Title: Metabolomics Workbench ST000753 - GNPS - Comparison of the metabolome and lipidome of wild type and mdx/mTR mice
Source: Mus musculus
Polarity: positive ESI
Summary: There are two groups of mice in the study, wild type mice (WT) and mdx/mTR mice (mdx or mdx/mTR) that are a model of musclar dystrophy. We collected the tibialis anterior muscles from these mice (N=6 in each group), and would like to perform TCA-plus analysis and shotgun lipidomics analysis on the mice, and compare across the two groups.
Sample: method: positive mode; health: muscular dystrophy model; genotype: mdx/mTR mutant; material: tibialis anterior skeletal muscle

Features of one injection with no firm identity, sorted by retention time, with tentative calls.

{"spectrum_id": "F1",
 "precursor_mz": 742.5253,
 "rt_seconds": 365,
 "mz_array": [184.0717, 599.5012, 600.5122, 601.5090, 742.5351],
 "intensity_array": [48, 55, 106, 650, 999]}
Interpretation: Tentative composition C41H75NO8P+. The selected precursor is its M+2 isotope peak.

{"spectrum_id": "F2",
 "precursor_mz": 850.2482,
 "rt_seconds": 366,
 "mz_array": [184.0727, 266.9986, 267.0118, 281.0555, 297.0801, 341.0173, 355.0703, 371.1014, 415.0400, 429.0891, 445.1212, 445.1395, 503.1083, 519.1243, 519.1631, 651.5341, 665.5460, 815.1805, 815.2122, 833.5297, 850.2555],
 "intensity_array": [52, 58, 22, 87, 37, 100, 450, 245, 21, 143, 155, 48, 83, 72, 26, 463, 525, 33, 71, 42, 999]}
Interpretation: Reads as siloxane background ion. This scan alone may not settle the call.

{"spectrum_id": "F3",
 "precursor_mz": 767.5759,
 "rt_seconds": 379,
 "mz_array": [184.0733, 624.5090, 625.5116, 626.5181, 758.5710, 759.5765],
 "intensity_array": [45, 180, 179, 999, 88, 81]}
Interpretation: Tentative composition C44H81NO7P+. The selected precursor is its M+1 isotope peak.

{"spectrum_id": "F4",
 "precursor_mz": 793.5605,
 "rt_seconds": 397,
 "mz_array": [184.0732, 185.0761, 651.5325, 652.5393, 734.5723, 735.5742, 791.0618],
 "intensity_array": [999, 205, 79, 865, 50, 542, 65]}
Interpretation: Ion formula C45H79NO8P+; adduct and structure open. The selected precursor is its M+1 isotope peak.

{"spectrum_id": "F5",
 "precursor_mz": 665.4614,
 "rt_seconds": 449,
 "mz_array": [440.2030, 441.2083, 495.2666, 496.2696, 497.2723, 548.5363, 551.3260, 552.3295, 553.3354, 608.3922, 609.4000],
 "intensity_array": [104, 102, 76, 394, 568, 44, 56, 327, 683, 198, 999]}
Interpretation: Tentative composition C42H64O4P+. The selected precursor is its M+2 isotope peak.

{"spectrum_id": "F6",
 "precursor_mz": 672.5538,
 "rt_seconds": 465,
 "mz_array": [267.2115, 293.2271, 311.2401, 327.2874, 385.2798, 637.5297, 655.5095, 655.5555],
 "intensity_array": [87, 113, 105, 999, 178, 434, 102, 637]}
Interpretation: Tentative composition C42H74NO5+. This scan alone may not settle the call.

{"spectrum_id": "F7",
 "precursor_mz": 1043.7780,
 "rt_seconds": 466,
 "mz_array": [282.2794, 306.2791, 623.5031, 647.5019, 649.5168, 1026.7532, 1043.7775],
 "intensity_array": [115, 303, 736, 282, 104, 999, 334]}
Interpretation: Assigned ions: 1026.7532 C61H105NO9P+, 306.2791 C20H36NO+, 282.2794 C18H36NO+. Likely formula C61H104NO9P ([M+NH4]+, ion C61H108N2O9P+).

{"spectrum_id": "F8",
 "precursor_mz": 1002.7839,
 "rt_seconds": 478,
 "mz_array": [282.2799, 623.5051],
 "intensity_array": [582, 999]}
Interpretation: Tentative composition C56H108NO13+.

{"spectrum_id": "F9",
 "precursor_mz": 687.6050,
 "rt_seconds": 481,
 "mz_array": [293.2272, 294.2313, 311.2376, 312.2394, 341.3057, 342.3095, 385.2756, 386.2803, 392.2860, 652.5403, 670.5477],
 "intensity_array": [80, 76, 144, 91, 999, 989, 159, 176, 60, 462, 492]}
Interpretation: Tentative composition C43H79N2O4+. Another ion of the same compound would help confirm this.

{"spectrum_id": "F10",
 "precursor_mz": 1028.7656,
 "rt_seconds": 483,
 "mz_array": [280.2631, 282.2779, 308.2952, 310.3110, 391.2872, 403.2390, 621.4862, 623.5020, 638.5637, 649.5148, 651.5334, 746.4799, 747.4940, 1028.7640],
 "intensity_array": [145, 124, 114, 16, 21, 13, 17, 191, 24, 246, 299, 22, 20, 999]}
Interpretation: Tentative composition C61H107NO9P+. Another ion of the same compound would help confirm this.

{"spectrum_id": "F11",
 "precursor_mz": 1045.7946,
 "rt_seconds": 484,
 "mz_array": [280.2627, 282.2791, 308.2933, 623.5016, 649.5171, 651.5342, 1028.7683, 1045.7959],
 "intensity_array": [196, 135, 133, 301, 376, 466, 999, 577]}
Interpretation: Main product ions: 1028.7683 C61H107NO9P+, 308.2933 C20H38NO+, 282.2791 C18H36NO+, 280.2627 C18H34NO+. Likely formula C61H106NO9P ([M+NH4]+, ion C61H110N2O9P+).
Possible structures for C61H106NO9P [M+NH4]+ (probability): CCC=CCC=CCC=CCC=CCC=CCC=CCCCCCCCCCCCCCCC(=O)OCC(COP(=O)(O)OCCNC(=O)CCCCCCCCCC=CCCCCCC)OC(=O)CCC 10%; CCC=CCC=CCC=CCC=CCC=CCC=CCCCCCCCCCCCCC(=O)OCC(COP(=O)(O)OCCNC(=O)CCCCCCCCCC=CCCCCCC)OC(=O)CCCCC 4%; other 86%

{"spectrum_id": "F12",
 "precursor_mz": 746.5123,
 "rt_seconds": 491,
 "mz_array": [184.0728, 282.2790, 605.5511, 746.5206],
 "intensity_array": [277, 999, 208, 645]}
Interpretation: Fragments: 282.2790 C18H36NO+, 184.0728 C5H15NO4P+. Tentative composition C43H73NO7P+.

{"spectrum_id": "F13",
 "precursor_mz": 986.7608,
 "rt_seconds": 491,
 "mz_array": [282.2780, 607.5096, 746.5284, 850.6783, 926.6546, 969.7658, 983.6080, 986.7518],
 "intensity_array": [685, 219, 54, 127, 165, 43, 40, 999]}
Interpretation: Tentative composition C59H105NO8P+. Likely class: Glycerophospholipids.
Possible structures for C59H104NO8P [M+H]+ (probability): CCC=CCC=CCC=CCC=CCCCCCCC(=O)OC(COC=CCCCCCCC=CCC=CCCCCC)COP(=O)(O)OCCNC(=O)CCCCCCCCCCCCCCC 14%; CCC=CCC=CCC=CCC=CCC=CCC=CCCCCC(=O)OC(COC=CCCCCCCCCCCCC)COP(=O)(O)OCCNC(=O)CCCCCCCCCCCCCCC 9%; CCC=CCC=CCC=CCC=CCC=CCCCC(=O)OC(COC=CCCCCCCC=CCCCCCCCC)COP(=O)(O)OCCNC(=O)CCCCCCCCCCCCCCC 9%; CCC=CCC=CCC=CCC=CCC=CCCCC(=O)OC(COC=CCCCCCCCCCCC=CCCCC)COP(=O)(O)OCCNC(=O)CCCCCCCCCCCCCCC 8%; CCC=CCC=CCC=CCC=CCC=CCCCC(=O)OC(COC=CCCCCCCCCC=CCCCCCC)COP(=O)(O)OCCNC(=O)CCCCCCCCCCCCCCC 8%; other 52%

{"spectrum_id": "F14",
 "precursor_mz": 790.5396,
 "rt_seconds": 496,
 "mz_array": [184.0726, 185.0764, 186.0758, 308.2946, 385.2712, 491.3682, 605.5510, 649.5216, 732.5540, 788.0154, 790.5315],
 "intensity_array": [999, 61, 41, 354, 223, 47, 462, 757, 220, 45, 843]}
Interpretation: Assigned ions: 605.5510 C39H73O4+, 308.2946 C20H38NO+, 184.0726 C5H15NO4P+. Tentative composition C45H77NO8P+. Likely class: Glycerophospholipids.

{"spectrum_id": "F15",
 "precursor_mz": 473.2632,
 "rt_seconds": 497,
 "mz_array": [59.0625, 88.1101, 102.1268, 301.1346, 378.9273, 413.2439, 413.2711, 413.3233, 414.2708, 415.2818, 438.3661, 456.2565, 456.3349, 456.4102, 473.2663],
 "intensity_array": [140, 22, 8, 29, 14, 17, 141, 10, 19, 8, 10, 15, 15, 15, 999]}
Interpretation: Neutral losses: C2H4O2 to 413.2439. Small ions: 102.1268 C6H16N+.

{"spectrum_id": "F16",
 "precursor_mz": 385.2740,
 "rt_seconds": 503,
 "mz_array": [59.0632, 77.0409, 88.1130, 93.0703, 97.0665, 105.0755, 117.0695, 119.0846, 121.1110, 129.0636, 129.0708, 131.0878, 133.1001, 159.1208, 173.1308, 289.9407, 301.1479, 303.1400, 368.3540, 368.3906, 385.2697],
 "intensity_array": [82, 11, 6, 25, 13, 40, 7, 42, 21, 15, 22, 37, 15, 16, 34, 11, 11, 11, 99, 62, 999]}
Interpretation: Small ions: 129.0708 C10H9+, 117.0695 C9H9+, 93.0703 C7H9+.

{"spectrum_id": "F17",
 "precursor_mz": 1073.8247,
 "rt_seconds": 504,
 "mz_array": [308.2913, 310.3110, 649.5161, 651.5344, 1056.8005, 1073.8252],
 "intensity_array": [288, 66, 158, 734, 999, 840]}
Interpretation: Fragments: 1056.8005 C63H111NO9P+, 310.3110 C20H40NO+. Tentative composition C63H114N2O9P+.

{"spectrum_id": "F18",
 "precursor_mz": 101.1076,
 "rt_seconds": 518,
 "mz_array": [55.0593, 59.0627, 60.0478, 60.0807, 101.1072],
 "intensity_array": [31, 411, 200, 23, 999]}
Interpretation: Likely formula C5H12N2 ([M+H]+, ion C5H13N2+).

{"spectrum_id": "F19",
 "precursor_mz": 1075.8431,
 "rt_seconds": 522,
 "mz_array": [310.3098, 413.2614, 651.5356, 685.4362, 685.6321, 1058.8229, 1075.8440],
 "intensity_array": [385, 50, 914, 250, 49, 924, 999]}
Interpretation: Fragments: 1058.8229 C63H113NO9P+, 310.3098 C20H40NO+. Tentative composition C63H116N2O9P+.
Possible structures for C63H112NO9P [M+NH4]+ (probability): CCC=CCC=CCC=CCC=CCC=CCC=CCCC(=O)OC(COC(=O)CCCCCCCCCCCCCCCCC)COP(=O)(O)OCCNC(=O)CCCCCCCCCCCCCCCCC 16%; other 84%

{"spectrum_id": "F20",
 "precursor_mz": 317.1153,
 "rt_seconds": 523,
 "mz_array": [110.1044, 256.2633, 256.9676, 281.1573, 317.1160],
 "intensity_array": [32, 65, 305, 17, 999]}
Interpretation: Tentative composition C16H22KO4+. Another ion of the same compound would help confirm this.

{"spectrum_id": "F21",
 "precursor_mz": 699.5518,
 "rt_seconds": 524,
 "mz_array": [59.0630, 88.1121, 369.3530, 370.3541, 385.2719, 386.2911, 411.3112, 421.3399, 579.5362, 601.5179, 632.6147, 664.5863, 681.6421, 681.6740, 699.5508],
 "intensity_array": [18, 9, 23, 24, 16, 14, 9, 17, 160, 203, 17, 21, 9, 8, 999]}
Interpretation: Tentative composition C42H76NaO6+.

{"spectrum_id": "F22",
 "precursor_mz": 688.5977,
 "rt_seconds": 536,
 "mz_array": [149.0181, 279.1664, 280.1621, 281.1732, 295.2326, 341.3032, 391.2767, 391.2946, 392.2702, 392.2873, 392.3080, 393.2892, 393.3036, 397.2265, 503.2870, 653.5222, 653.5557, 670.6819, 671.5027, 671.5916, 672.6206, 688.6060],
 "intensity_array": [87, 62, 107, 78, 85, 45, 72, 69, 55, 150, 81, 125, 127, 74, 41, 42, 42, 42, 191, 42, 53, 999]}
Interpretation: Tentative composition C42H83KNO3+. Another ion of the same compound would help confirm this.
